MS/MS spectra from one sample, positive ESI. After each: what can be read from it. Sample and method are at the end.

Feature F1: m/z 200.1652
41.041 (141), 55.056 (219), 67.056 (532), 69.072 (161), 77.038 (148), 79.055 (360, C6H7+), 81.069 (999, C6H9+), 85.063 (110), 91.054 (242, C7H7+), 93.070 (74, C7H9+), 95.085 (912, C7H11+), 105.070 (149, C8H9+), 119.085 (139, C9H11+), 147.116 (164)
Interpretation: The ion is C11H22NO2+. This scan alone may not settle the call. Confidence 0.95. It comes off at 473 s.

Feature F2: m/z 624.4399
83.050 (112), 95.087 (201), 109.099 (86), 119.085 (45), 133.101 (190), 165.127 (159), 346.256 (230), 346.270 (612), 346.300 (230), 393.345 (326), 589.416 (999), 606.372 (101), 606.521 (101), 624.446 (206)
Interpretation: By mass alone: 133.101 C10H13+, 95.087 C7H11+. It comes off at 468 s.

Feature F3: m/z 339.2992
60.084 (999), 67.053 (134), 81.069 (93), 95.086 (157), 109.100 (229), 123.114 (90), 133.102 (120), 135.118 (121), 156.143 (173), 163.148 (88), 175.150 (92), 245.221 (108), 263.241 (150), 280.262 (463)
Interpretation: By mass alone: 135.118 C10H15+, 133.102 C10H13+, 95.086 C7H11+. It comes off at 498 s.

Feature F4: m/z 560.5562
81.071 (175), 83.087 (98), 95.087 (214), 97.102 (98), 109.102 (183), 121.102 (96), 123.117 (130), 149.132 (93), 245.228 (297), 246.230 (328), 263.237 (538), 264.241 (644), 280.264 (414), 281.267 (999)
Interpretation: By mass alone: 149.132 C11H17+, 123.117 C9H15+, 121.102 C9H13+, 109.102 C8H13+, 97.102 C7H13+, 95.087 C7H11+. It comes off at 497 s.

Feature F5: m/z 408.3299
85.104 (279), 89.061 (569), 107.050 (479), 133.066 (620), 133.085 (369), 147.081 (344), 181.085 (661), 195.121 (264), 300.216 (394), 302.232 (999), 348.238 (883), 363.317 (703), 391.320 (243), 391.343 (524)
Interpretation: By mass alone: 107.050 C7H7O+, 89.061 C4H9O2+. Often a marker: 89.061 (polyethylene glycol unit); isomers are possible. It comes off at 499 s.

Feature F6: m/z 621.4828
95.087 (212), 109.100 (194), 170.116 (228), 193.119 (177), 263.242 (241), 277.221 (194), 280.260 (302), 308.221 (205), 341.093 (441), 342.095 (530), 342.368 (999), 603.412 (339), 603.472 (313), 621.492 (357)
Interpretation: Neutral losses: H2O to 603.472. By mass alone: 95.087 C7H11+. It comes off at 508 s.

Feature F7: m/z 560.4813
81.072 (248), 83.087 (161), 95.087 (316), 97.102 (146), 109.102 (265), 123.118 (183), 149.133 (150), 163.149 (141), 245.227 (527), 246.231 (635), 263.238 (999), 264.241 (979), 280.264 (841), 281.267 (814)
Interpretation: By mass alone: 163.149 C12H19+, 149.133 C11H17+, 123.118 C9H15+, 109.102 C8H13+. It comes off at 510 s.

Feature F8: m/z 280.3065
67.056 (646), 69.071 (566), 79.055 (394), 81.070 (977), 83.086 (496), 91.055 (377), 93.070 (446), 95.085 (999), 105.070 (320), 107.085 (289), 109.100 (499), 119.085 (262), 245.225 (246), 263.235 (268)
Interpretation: By mass alone: 79.055 C6H7+, 69.071 C5H9+. It comes off at 507 s.

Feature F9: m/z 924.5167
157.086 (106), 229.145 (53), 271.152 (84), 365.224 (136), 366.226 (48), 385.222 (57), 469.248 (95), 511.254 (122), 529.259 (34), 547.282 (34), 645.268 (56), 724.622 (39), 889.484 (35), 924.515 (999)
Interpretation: Neutral losses: H2O + NH3 to 889.484. It comes off at 506 s.

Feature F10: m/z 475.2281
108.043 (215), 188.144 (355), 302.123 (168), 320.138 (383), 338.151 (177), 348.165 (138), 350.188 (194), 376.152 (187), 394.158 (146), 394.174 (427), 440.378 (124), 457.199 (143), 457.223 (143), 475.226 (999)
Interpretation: No confident match or formula. It comes off at 473 s.

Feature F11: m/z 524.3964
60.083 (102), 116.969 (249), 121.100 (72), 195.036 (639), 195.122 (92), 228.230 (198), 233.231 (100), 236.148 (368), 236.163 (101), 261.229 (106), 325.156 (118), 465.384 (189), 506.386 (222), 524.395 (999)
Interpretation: Best ion formula, uncertain: C30H54NO6+. It comes off at 480 s.

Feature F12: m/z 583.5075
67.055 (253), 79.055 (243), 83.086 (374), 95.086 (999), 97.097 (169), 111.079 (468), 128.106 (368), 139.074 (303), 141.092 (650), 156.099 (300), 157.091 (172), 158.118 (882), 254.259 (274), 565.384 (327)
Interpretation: By mass alone: 141.092 C8H13O2+, 95.086 C7H11+, 83.086 C6H11+, 79.055 C6H7+, 67.055 C5H7+. It comes off at 487 s.

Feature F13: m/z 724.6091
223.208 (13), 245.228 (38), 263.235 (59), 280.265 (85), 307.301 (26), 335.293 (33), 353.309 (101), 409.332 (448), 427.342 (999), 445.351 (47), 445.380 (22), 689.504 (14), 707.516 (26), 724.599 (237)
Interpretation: Ranked ion formulas (unconfirmed): C43H82NO7+ (score 0.68, explains 75%). Top candidate: [M+H]+ of C43H81NO7. Assuming C43H82NO7+: fragments: 445.351 C25H49O6+, 427.342 C25H47O5+, 409.332 C25H45O4+, 280.265 C18H34NO+. It comes off at 510 s.

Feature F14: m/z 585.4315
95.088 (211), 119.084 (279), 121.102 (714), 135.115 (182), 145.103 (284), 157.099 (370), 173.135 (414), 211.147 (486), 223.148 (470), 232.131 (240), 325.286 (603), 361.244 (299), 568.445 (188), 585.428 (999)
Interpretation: Best ion formula, uncertain: C40H57O3+. It comes off at 493 s.

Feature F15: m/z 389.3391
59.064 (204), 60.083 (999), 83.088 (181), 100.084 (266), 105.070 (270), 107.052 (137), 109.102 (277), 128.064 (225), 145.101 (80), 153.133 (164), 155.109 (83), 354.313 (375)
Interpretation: Best ion formula, uncertain: C24H46NaO2+. It comes off at 482 s.

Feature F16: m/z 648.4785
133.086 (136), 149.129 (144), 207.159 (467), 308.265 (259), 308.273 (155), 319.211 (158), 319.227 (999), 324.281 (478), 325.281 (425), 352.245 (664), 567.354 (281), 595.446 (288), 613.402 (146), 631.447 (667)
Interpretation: Unassigned. It comes off at 471 s.

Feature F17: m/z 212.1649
67.054 (518, C5H7+), 77.039 (348, C6H5+), 79.055 (999, C6H7+), 81.071 (908, C6H9+), 91.054 (584, C7H7+), 93.070 (765, C7H9+), 97.064 (215, C6H9O+), 105.071 (242, C8H9+), 107.087 (267, C8H11+), 117.068 (257), 121.101 (175, C9H13+), 131.083 (363), 135.115 (230), 166.160 (204, C11H20N+)
Interpretation: Ion C12H22NO2+, likely [M+H]+ of C12H21NO2; structure open. Confidence 0.72. It comes off at 468 s.

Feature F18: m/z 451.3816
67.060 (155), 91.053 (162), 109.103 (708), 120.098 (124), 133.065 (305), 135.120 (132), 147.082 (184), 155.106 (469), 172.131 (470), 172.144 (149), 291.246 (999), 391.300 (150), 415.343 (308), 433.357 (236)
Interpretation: Unassigned. It comes off at 509 s.

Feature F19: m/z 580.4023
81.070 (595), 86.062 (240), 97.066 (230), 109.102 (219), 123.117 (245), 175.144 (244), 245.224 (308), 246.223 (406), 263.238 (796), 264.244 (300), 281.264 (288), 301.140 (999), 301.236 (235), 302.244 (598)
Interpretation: By mass alone: 123.117 C9H15+, 109.102 C8H13+, 97.066 C6H9O+, 81.070 C6H9+. It comes off at 497 s.

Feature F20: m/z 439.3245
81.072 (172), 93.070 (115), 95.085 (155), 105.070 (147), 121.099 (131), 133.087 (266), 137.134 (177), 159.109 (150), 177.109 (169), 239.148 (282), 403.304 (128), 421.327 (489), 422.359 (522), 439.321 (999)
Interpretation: Neutral losses: 2 H2O to 403.304. By mass alone: 137.134 C10H17+, 133.087 C6H13O3+, 105.070 C8H9+, 93.070 C7H9+. Often a marker: 133.087 (polyethylene glycol unit); isomers are possible. It comes off at 491 s.

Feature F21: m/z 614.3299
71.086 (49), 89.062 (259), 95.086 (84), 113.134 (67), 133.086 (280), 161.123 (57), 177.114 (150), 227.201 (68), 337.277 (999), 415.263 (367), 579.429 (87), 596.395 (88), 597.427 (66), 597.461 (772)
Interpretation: By mass alone: 113.134 C8H17+, 95.086 C7H11+. It comes off at 469 s.

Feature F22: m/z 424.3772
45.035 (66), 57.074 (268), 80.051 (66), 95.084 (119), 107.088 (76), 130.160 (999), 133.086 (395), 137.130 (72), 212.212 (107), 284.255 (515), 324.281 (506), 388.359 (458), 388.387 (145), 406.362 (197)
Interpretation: By mass alone: 130.160 C8H20N+, 80.051 C5H6N+. It comes off at 495 s.

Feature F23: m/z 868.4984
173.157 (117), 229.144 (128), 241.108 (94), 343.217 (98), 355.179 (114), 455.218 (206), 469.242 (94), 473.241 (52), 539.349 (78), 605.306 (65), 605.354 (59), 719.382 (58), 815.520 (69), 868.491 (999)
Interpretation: No annotation. It comes off at 475 s.

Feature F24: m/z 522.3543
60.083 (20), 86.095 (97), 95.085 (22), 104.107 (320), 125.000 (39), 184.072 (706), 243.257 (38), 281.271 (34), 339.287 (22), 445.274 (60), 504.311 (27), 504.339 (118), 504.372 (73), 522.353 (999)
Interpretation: Best ion formula, uncertain: C26H53NO7P+. This scan alone may not settle the call. It comes off at 496 s.

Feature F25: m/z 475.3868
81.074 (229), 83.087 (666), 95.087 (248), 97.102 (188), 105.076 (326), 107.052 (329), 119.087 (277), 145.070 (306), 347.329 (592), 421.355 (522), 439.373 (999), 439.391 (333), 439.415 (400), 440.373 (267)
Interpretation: Neutral losses: 3 H2O to 421.355. By mass alone: 119.087 C9H11+, 97.102 C7H13+. It comes off at 485 s.

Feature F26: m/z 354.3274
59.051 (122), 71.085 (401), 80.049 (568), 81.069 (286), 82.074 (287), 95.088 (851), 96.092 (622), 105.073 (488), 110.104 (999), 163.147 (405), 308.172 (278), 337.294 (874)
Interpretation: By mass alone: 80.049 C5H6N+, 71.085 C5H11+. It comes off at 493 s.

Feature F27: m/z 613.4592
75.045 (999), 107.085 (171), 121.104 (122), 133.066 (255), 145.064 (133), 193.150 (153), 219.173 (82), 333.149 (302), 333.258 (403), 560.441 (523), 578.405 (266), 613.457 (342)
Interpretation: Ranked ion formulas (unconfirmed): C42H61O3+ (score 0.10, explains 78%). By mass alone: 75.045 C3H7O2+. It comes off at 512 s.

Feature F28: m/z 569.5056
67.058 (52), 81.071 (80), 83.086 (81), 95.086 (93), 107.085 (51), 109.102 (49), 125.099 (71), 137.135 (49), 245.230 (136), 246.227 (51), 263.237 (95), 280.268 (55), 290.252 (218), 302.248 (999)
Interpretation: Ranked ion formulas (unconfirmed): C37H65N2O2+ (score 0.19, explains 62%). By mass alone: 95.086 C7H11+, 83.086 C6H11+, 81.071 C6H9+. It comes off at 510 s.

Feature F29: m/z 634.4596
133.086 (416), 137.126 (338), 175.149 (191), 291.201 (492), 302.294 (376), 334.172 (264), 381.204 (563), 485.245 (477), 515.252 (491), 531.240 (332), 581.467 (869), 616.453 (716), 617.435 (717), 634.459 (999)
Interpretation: Neutral losses: NH3 to 617.435, H2O to 616.453. It comes off at 495 s.

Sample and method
Source given for the study: unidentified soil organisms
Instrument: TripleTOF 5600
Method: positive mode, TripleTOF 5600
Material: soil
Dataset: Nitrogen deposition soil samples
Keywords: untargeted soil metabolomics
